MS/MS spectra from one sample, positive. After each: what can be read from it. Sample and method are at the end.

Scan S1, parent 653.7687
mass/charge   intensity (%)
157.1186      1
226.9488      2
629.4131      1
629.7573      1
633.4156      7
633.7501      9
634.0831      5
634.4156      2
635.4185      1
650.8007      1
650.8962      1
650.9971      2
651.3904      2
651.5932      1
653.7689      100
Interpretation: Reads as inorganic or metal-containing ion. This scan alone may not settle the call. Retention 10.2 min.

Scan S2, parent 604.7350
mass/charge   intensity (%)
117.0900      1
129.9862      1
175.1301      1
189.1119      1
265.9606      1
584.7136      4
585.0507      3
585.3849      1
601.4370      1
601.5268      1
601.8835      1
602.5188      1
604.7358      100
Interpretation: Reads as inorganic or metal-containing ion. This scan alone may not settle the call. Retention 10.1 min.

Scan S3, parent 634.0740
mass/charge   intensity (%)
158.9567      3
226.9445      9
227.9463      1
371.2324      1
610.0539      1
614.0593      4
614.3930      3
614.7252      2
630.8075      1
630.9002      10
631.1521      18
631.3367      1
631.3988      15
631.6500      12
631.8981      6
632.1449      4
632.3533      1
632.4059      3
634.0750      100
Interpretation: Reads as inorganic or metal-containing ion. This scan alone may not settle the call. Retention 10.0 min.

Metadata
Source: Mus musculus
Acquired on: impact
Preparation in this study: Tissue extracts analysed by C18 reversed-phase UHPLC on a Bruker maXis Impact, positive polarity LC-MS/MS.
This injection: method: C18 RP-UHPLC positive maXis Impact; treatment: Candida colonization; material: vagina
Keywords: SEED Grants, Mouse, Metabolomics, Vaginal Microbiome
